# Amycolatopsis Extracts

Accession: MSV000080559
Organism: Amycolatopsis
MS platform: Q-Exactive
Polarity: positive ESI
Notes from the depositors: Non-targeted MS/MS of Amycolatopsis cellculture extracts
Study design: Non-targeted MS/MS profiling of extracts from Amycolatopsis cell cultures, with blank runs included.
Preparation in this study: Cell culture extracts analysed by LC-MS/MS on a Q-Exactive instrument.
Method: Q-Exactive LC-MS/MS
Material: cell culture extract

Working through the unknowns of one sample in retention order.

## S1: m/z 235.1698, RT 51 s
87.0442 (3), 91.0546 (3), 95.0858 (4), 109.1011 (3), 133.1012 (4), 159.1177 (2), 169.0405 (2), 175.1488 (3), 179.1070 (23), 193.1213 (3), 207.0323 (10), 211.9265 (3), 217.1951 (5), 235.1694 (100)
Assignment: Ion formula probably C15H23O2+. (p = 0.89).
Peak assignments: m/z 87.0442 C4H7O2+ | m/z 91.0546 C7H7+ | m/z 95.0858 C7H11+ | m/z 109.1011 C8H13+ | m/z 133.1012 C10H13+ | m/z 159.1177 C12H15+ (C3H8O2 lost) | m/z 175.1488 C13H19+ (C2H4O2 lost) | m/z 179.1070 C11H15O2+ (C4H8 lost) | m/z 193.1213 C12H17O2+ (C3H6 lost) | m/z 235.1694 C15H23O2+ (precursor)

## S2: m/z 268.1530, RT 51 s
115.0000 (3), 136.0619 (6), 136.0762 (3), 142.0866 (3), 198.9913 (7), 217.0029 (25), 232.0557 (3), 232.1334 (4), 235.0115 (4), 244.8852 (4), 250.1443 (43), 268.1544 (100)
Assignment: Small ions: 142.0866 C7H12NO2+, 136.0762 C8H10NO+. Formula: undetermined. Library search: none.

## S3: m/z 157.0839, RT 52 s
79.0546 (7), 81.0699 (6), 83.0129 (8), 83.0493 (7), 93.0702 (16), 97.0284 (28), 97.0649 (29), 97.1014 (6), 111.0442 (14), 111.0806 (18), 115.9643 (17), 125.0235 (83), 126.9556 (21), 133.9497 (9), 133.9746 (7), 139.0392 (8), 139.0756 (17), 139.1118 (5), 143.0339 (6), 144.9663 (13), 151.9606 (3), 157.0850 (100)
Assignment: Small ions: 83.0493 C5H7O+, 83.0129 C4H3O2+. Formula: undetermined. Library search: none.

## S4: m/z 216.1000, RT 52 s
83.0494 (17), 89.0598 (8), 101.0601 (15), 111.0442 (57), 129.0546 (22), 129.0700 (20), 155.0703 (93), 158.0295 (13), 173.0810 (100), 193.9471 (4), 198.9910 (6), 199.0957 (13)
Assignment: Ion formula probably C11H15NNaO2+. Another ion of the same compound would help confirm this. (p = 0.66).
Peak assignments: m/z 83.0494 C5H7O+ | m/z 101.0601 C5H9O2+ | m/z 111.0442 C6H7O2+ | m/z 129.0546 C7H8NNa+• | m/z 129.0700 C10H9+ (CH6NNaO2 lost) | m/z 155.0703 C9H10NNa+• | m/z 173.0810 C9H12NNaO+• | m/z 199.0957 C11H14NNaO+•

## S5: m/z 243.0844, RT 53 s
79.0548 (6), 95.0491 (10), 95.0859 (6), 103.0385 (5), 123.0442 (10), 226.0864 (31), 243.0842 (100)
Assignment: C9H16NaO6+; most likely C9H16O6 as [M+Na]+. No structure assigned. Another ion of the same compound would help confirm this. (p = 0.81).
Peak assignments: m/z 79.0548 C6H7+ | m/z 95.0491 C6H7O+ | m/z 95.0859 C7H11+ | m/z 103.0385 C4H7O3+ | m/z 123.0442 C7H7O2+ | m/z 243.0842 C9H16NaO6+ (precursor)

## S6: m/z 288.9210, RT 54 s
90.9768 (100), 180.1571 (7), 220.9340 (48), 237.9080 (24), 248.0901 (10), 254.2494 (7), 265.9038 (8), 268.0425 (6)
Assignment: Reads as inorganic or metal-containing ion. (p = 0.80)

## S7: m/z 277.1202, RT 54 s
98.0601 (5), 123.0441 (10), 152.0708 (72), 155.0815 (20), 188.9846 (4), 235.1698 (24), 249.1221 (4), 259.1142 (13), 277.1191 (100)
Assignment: Likely JS-3, O=C1NC(Cc2ccc(O)c(O)c2)C(=O)N2CCCC12 or a close isomer (C14H16N2O4, [M+H]+). (p = 0.70).
Chance of each structure for C14H16N2O4 [M+H]+: JS-3, O=C1NC(Cc2ccc(O)c(O)c2)C(=O)N2CCCC12 (70%) | something else (30%)
Peak assignments: m/z 98.0601 C5H8NO+ | m/z 123.0441 C7H7O2+ | m/z 152.0708 C8H10NO2+ | m/z 155.0815 C7H11N2O2+ | m/z 249.1221 C13H17N2O3+ (CO lost) | m/z 277.1191 C14H17N2O4+ (precursor)

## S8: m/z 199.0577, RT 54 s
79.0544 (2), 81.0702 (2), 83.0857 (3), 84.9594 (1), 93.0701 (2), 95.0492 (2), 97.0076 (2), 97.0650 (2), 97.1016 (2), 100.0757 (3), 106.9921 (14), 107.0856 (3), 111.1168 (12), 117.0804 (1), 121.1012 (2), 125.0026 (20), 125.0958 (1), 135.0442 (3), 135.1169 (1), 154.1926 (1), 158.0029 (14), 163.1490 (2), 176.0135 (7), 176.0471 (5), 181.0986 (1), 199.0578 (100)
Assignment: Small ions: 97.0650 C6H9O+. Formula: undetermined. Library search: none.

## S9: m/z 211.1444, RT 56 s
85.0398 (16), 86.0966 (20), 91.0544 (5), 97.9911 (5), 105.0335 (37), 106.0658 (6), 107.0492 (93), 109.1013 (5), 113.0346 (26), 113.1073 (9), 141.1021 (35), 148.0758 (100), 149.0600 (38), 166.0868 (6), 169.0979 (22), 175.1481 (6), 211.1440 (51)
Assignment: C11H19N2O2+; most likely C11H18N2O2 as [M+H]+. No structure assigned. (p = 0.78).
Peak assignments: m/z 85.0398 C3H5N2O+ | m/z 86.0966 C5H12N+ | m/z 91.0544 C7H7+ | m/z 105.0335 C7H5O+ | m/z 106.0658 C7H8N+ | m/z 107.0492 C7H7O+ | m/z 109.1013 C8H13+ | m/z 113.0346 C4H5N2O2+ (C7H14 lost) | m/z 113.1073 C6H13N2+ (C5H6O2 lost) | m/z 141.1021 C7H13N2O+ (C4H6O lost) | m/z 148.0758 C9H10NO+ (C2H9NO lost) | m/z 166.0868 C9H12NO2+ (C2H7N lost) | m/z 169.0979 C8H13N2O2+ (C3H6 lost) | m/z 211.1440 C11H19N2O2+ (precursor)

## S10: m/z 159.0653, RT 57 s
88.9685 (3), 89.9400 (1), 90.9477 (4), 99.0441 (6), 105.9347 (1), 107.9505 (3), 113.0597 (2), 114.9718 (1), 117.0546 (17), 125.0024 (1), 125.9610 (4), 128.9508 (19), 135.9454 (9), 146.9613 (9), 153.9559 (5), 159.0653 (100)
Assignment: Reads as inorganic or metal-containing ion. (p = 0.80)

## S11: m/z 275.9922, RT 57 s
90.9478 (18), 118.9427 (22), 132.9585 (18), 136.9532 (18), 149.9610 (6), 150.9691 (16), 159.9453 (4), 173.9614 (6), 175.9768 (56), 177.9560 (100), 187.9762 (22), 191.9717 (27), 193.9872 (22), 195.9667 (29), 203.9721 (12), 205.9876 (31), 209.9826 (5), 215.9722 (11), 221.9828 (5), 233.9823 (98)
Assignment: Reads as inorganic or metal-containing ion. (p = 0.80)

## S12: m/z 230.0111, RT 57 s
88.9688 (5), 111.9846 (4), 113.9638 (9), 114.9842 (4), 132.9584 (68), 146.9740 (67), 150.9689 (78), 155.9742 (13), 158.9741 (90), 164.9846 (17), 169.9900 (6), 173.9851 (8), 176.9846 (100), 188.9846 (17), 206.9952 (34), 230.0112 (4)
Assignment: Reads as inorganic or metal-containing ion. (p = 0.80)

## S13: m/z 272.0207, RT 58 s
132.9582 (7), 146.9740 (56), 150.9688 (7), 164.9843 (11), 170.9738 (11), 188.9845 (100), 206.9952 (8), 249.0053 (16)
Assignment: Candidate ion formulas, none certain: C8H11NNaO6S+ (76% of fragment height). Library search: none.

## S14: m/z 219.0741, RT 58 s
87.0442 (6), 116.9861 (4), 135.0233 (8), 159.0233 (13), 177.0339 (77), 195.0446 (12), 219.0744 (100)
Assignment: Ion formula probably C9H12N2NaO3+. Another ion of the same compound would help confirm this. Some main peaks are unassigned, so the spectrum may be mixed.

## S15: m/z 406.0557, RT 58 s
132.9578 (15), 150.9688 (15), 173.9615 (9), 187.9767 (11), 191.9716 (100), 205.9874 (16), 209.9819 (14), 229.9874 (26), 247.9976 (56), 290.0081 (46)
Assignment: Reads as inorganic or metal-containing ion. (p = 0.80)

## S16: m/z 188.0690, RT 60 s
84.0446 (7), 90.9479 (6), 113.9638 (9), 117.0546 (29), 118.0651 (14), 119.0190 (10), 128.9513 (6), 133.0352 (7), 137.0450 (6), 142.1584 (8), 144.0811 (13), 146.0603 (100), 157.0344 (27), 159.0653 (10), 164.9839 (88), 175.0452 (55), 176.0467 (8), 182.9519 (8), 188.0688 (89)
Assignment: Small ions: 144.0811 C10H10N+, 118.0651 C8H8N+, 117.0546 C5H9O3+, 84.0446 C4H6NO+. Formula: undetermined. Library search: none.

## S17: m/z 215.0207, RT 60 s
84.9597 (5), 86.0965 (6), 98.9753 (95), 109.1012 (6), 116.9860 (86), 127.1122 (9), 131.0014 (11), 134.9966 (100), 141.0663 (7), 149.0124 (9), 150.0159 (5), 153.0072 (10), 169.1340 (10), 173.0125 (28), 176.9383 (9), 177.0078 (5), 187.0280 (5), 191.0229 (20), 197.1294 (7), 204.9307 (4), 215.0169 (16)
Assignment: Reads as calcium adduct ion (CaC7H11O5+). (p = 0.90)

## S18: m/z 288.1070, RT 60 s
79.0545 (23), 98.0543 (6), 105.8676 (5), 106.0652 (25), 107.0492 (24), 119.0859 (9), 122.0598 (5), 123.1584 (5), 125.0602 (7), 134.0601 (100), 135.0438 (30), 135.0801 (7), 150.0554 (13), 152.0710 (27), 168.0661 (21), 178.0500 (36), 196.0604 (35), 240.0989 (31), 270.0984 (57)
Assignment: C12H18NO7+; most likely C12H17NO7 as [M+H]+. No structure assigned. (p = 0.83).
Peak assignments: m/z 79.0545 C6H7+ | m/z 106.0652 C7H8N+ | m/z 107.0492 C7H7O+ | m/z 119.0859 C9H11+ | m/z 122.0598 C7H8NO+ | m/z 125.0602 C7H9O2+ | m/z 134.0601 C8H8NO+ | m/z 135.0438 C8H7O2+ | m/z 135.0801 C9H11O+ | m/z 150.0554 C8H8NO2+ | m/z 152.0710 C8H10NO2+ | m/z 168.0661 C8H10NO3+ | m/z 178.0500 C9H8NO3+ | m/z 196.0604 C9H10NO4+ (C3H8O3 lost) | m/z 270.0984 C12H16NO6+ (H2O lost)

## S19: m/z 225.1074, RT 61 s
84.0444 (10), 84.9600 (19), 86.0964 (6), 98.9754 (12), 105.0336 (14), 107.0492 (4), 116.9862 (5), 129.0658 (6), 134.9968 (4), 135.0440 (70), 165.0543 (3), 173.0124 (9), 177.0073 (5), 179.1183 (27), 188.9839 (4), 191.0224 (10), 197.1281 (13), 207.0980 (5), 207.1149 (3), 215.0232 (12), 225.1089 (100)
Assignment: Small ions: 86.0964 C5H12N+, 84.0444 C4H6NO+. Often a marker: 84.0444 (glutamate or glutamine fragment); isomers are possible. Formula: undetermined. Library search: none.
